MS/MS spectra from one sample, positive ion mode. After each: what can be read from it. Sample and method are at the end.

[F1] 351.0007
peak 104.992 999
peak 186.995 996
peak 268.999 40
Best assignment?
Likely salt cluster ion: C8H12O8Na5+. Confidence 0.97. Retention 198 s.

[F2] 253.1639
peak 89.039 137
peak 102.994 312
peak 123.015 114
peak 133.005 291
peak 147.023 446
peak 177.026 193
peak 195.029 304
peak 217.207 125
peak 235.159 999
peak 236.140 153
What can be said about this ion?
Ion formula C11H25O6+; adduct and structure open. A better scan would help confirm this. Some main peaks are unassigned, so the spectrum may be mixed. Retention 235 s.

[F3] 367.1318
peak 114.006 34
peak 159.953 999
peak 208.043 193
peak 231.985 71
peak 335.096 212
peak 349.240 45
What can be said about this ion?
Ion formula C17H23N2O5S+; adduct and structure open. A better scan would help confirm this. Some main peaks are unassigned, so the spectrum may be mixed. Retention 215 s.

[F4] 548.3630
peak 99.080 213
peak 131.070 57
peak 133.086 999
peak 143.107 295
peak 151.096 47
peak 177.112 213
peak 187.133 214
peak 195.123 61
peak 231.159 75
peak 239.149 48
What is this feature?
Ion C24H54NO12+, likely [M+NH4]+ of C24H50O12; structure open. Confidence 0.82. Retention 244 s.
Peaks: m/z 99.080 C6H11O+ | m/z 131.070 C6H11O3+ | m/z 133.086 C6H13O3+ | m/z 143.107 C8H15O2+ | m/z 151.096 C6H15O4+ | m/z 177.112 C8H17O4+ | m/z 187.133 C10H19O3+ | m/z 195.123 C8H19O5+ | m/z 231.159 C12H23O4+ | m/z 239.149 C10H23O6+

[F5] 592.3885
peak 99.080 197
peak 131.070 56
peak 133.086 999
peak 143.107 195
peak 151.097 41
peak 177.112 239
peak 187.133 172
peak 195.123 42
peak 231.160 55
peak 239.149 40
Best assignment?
Ion formula probably C26H58NO13+. Confidence 0.62. Retention 242 s.
Chance of each structure for C26H54O13 [M+NH4]+: OCCOCCOCCOCCOCCOCCCCOCCOCCOCCOCCOCCOCCO 0.13 | other 0.87
Peaks: m/z 99.080 C6H11O+ | m/z 131.070 C6H11O3+ | m/z 133.086 C6H13O3+ | m/z 143.107 C8H15O2+ | m/z 151.097 C6H15O4+ | m/z 177.112 C8H17O4+ | m/z 187.133 C10H19O3+ | m/z 195.123 C8H19O5+ | m/z 231.160 C12H23O4+ | m/z 239.149 C10H23O6+

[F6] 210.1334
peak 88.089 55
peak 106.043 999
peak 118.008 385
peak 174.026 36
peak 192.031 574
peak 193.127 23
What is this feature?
Ion formula probably C8H20NO5+. A better scan would help confirm this. Some main peaks are unassigned, so the spectrum may be mixed. Retention 206 s.

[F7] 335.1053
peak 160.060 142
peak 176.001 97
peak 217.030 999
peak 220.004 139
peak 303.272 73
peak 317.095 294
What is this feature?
Ion formula C16H19N2O4S+; adduct and structure open. A better scan would help confirm this. Retention 224 s.

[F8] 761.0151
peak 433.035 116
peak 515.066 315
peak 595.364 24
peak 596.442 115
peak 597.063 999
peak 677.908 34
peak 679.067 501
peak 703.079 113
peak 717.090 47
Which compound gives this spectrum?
Likely salt cluster ion: C18H27O18Na10+. A better scan would help confirm this. Confidence 0.84. Retention 199 s.

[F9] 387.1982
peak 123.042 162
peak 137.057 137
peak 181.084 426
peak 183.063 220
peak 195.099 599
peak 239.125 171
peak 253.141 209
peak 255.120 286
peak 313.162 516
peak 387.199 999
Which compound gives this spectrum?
Ion C17H32NaO8+, likely [M+Na]+ of C17H32O8; structure open. Confidence 0.86. Retention 201 s.
Peaks: m/z 123.042 C5H8NaO2+ | m/z 137.057 C6H10NaO2+ | m/z 181.084 C8H14NaO3+ | m/z 183.063 C7H12NaO4+ | m/z 195.099 C9H16NaO3+ loss of C8H16O5 | m/z 239.125 C11H20NaO4+ loss of C6H12O4 | m/z 253.141 C12H22NaO4+ loss of C5H10O4 | m/z 255.120 C11H20NaO5+ loss of C6H12O3 | m/z 313.162 C14H26NaO6+ loss of C3H6O2 | m/z 387.199 C17H32NaO8+ (precursor)

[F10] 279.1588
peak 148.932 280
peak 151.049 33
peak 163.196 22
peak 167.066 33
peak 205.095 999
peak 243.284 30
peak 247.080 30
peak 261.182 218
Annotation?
Ion formula probably C16H23O4+. A better scan would help confirm this. Some main peaks are unassigned, so the spectrum may be mixed. Retention 219 s.

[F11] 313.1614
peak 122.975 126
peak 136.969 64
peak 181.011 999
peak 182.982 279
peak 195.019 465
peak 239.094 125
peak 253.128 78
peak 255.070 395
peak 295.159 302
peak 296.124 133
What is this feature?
Ion formula probably C14H26NaO6+. A better scan would help confirm this. Some main peaks are unassigned, so the spectrum may be mixed. Retention 244 s.

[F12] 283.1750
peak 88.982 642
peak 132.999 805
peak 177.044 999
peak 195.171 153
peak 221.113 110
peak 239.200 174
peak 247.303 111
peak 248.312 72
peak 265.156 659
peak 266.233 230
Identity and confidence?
Ion formula C12H27O7+; adduct and structure open. A better scan would help confirm this. Some main peaks are unassigned, so the spectrum may be mixed. Retention 210 s.

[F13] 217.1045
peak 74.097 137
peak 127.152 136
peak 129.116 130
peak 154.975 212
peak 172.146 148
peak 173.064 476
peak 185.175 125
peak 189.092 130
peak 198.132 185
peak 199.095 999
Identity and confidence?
Ion formula probably C9H14N4NaO+. A better scan would help confirm this. Some main peaks are unassigned, so the spectrum may be mixed. Retention 222 s.

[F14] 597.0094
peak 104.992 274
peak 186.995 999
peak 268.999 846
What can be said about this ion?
Likely salt cluster ion: C14H21O14Na8+. Confidence 0.94. Retention 198 s.

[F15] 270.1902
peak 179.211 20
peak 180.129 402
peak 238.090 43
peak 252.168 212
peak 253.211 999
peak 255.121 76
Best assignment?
Ion formula probably C11H28NO6+. This ion alone may not settle the call. Some main peaks are unassigned, so the spectrum may be mixed. Retention 238 s.

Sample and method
Sample origin: Homo sapiens
Acquired on: LTQ Orbitrap Velos
Study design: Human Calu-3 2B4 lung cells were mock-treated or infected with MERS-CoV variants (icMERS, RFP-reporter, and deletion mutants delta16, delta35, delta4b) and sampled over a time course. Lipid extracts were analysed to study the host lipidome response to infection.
Sample metadata: method: lipidomics, positive mode; time: 18 hours; treatment: MERS-CoV expressing RFP infection; material: Calu-3 2B4 cells
Data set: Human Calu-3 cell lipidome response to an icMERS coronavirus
